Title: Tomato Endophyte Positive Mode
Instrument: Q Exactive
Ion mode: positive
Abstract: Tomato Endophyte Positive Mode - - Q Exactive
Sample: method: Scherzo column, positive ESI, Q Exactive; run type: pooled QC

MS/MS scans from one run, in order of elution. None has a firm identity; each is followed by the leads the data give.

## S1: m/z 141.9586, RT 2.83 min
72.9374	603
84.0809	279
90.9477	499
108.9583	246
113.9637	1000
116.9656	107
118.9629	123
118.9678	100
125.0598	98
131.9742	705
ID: Likely inorganic or metal-containing ion. Confidence 0.80.

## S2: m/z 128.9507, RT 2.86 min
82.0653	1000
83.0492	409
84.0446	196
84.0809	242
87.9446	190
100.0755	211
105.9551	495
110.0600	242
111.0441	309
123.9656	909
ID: No confident match or formula.

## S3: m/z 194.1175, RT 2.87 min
107.0491	125 [C7H7O+]
113.9642	25
135.0440	940 [C8H7O2+]
148.0756	60 [C9H10NO+]
184.9558	23
194.1175	1000 [precursor]
ID: [M]+ of C11H16NO2; a weak lead is (4-carboxyphenyl)methyl-trimethylazanium, C[N+](C)(C)Cc1ccc(C(=O)O)cc1 or something close to it. Confidence 0.51.
Structure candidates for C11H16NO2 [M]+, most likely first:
- (4-carboxyphenyl)methyl-trimethylazanium, C[N+](C)(C)Cc1ccc(C(=O)O)cc1 (0.33)
- (3-carboxyphenyl)methyl-trimethylazanium, C[N+](C)(C)Cc1cccc(C(=O)O)c1 (0.06)
- other (0.61)

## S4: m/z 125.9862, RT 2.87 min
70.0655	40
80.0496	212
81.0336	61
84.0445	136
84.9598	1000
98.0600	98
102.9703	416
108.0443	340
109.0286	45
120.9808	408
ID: Likely calcium adduct ion: CaC3H4NO2+. Confidence 0.65.

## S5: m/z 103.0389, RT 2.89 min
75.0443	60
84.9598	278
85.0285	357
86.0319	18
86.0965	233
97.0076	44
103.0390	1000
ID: Mass differences fit H2O to 85.0285, CO to 75.0443. Fragments with one fitting formula: 85.0285 C4H5O2+, 75.0443 C3H7O2+.

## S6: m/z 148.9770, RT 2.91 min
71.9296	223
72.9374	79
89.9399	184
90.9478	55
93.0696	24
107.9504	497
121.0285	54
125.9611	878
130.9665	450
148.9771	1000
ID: Likely iron adduct ion: FeC2H7NO3+. Confidence 0.97.

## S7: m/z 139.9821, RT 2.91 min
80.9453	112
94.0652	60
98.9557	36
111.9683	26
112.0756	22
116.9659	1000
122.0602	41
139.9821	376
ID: Likely inorganic or metal-containing ion. Confidence 0.80.

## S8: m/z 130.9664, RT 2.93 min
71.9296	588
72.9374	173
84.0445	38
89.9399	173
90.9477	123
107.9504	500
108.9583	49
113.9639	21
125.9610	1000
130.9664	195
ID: Likely inorganic or metal-containing ion. Confidence 0.80.

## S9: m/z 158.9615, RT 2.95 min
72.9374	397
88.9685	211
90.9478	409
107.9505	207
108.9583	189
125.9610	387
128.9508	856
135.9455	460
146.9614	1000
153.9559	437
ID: Likely inorganic or metal-containing ion. Confidence 0.80.

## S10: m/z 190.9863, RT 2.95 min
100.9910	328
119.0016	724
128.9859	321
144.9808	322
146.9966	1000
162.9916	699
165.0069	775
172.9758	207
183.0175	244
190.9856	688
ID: Likely calcium adduct ion: CaC4H7O6+. Confidence 0.96.

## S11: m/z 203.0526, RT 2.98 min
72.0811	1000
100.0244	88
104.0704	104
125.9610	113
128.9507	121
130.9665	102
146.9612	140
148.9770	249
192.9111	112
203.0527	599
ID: Tentative composition C6H12NaO6+. This scan alone may not settle the call. Some main peaks are unassigned, so the spectrum may be mixed.

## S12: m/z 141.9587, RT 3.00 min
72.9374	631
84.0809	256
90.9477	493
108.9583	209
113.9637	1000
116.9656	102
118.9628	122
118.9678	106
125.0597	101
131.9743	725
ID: Likely inorganic or metal-containing ion. Confidence 0.80.

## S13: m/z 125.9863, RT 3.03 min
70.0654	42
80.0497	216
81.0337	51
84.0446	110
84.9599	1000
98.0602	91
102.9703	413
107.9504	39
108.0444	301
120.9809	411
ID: Likely calcium adduct ion: CaC3H4NO2+. Confidence 0.65.

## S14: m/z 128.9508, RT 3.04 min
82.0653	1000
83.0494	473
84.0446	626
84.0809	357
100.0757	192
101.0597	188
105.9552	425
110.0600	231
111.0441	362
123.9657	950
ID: Unassigned.

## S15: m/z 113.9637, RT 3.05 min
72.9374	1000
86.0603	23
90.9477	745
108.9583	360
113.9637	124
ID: Likely iron adduct ion: FeC2H4NO+. Confidence 0.97.

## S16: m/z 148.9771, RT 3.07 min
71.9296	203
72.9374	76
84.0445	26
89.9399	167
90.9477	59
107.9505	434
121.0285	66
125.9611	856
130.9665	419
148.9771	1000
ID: Likely iron adduct ion: FeC2H7NO3+. Confidence 0.97.

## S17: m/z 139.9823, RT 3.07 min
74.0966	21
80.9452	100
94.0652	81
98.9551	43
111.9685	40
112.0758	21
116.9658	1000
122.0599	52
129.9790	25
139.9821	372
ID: Likely inorganic or metal-containing ion. Confidence 0.80.

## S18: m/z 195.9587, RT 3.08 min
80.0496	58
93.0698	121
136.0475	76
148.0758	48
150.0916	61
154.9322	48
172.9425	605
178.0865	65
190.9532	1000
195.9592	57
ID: Unknown.

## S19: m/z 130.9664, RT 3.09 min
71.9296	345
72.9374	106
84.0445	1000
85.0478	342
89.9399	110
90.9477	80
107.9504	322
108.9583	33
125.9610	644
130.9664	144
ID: Likely iron adduct ion: FeC2H5NO2+. Confidence 0.97.

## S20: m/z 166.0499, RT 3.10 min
95.0491	97 [C6H7O+]
108.0443	60 [C6H6NO+]
110.0601	121 [C6H8NO+]
120.0808	166
122.0601	55 [C7H8NO+]
123.0440	44 [C7H7O2+]
138.0546	56 [C7H8NO2+]
142.9668	50
151.0264	63 [C7H5NO3+•]
166.0500	1000 [precursor]
ID: Ion C8H8NO3+, likely [M+H]+ of C8H7NO3; structure open. Confidence 0.88.
Structure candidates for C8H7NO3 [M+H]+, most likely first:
- Coixol, COc1ccc2nc(O)oc2c1 (0.46)
- 5-methoxy-3H-1,3-benzoxazol-2-one, COc1ccc2oc(=O)[nH]c2c1 (0.11)
- other (0.43)

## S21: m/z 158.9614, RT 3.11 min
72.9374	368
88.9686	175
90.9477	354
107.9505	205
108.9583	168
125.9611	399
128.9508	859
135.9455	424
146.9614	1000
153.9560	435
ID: Likely inorganic or metal-containing ion. Confidence 0.80.

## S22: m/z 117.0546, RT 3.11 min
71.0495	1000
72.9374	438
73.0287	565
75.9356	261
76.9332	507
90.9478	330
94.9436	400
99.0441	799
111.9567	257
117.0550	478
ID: Ion C5H9O3+, likely [M+H]+ of C5H8O3; structure open.

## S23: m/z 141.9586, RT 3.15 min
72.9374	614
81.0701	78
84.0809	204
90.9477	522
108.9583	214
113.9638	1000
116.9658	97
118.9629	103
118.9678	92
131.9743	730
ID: Likely inorganic or metal-containing ion. Confidence 0.80.

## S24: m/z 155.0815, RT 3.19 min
70.0655	281 [C4H8N+]
72.9374	22
82.0653	114 [C5H8N+]
90.9477	15
99.0917	77 [C5H11N2+]
111.0552	25 [C5H7N2O+]
113.9638	20
127.0866	227 [C6H11N2O+]
131.9744	18
155.0816	1000 [precursor]
ID: [M+H]+ of C7H10N2O2; a weak lead is Cyclo-prolylglycine, O=C1NCC(=O)N2CCCC12 or something close to it. Confidence 0.51.
Structure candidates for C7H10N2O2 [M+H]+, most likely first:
- Cyclo-prolylglycine, O=C1NCC(=O)N2CCCC12 (0.51)
- 3-propylidenepiperazine-2,5-dione, CCC=C1NC(=O)CNC1=O (0.04)
- other (0.45)

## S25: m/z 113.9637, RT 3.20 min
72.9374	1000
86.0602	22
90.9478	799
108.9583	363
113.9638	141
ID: Likely iron adduct ion: FeC2H4NO+. Confidence 0.97.

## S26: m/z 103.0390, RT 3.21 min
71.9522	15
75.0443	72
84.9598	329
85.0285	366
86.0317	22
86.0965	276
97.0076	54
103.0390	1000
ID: Mass differences fit H2O to 85.0285, CO to 75.0443. Fragments with one fitting formula: 85.0285 C4H5O2+, 75.0443 C3H7O2+.

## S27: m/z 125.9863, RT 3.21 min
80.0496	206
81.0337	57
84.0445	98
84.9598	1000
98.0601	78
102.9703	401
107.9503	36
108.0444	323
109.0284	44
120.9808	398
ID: Likely calcium adduct ion: CaC3H4NO2+. Confidence 0.65.

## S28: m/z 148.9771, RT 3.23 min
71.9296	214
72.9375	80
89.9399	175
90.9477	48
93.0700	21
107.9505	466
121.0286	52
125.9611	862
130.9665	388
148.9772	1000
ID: Likely iron adduct ion: FeC2H7NO3+. Confidence 0.97.

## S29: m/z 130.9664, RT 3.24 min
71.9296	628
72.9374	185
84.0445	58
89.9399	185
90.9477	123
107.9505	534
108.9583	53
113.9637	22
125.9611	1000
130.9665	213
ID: Likely inorganic or metal-containing ion. Confidence 0.80.

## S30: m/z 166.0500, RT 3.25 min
95.0492	100 [C6H7O+]
108.0444	61 [C6H6NO+]
110.0601	129 [C6H8NO+]
120.0809	140
122.0601	46 [C7H8NO+]
123.0441	34 [C7H7O2+]
138.0551	70 [C7H8NO2+]
142.9669	41
151.0266	57 [C7H5NO3+•]
166.0501	1000 [precursor]
ID: Ion C8H8NO3+, likely [M+H]+ of C8H7NO3; structure open. Confidence 0.88.
Structure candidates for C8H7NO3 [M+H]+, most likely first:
- Coixol, COc1ccc2nc(O)oc2c1 (0.46)
- 5-methoxy-3H-1,3-benzoxazol-2-one, COc1ccc2oc(=O)[nH]c2c1 (0.11)
- other (0.43)

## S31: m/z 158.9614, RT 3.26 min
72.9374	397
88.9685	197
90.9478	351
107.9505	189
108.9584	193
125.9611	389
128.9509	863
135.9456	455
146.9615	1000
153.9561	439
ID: Likely inorganic or metal-containing ion. Confidence 0.80.

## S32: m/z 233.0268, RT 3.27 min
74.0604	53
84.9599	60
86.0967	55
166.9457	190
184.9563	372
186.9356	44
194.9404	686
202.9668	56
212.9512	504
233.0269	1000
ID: Likely inorganic or metal-containing ion. Confidence 0.80.

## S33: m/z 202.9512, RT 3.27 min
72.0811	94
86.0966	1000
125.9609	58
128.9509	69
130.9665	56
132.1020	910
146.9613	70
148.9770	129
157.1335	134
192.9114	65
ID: Likely inorganic or metal-containing ion. This scan alone may not settle the call. Confidence 0.78.

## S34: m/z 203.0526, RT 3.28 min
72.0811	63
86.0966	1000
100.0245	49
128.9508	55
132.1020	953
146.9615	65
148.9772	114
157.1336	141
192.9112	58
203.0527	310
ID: No confident match or formula.
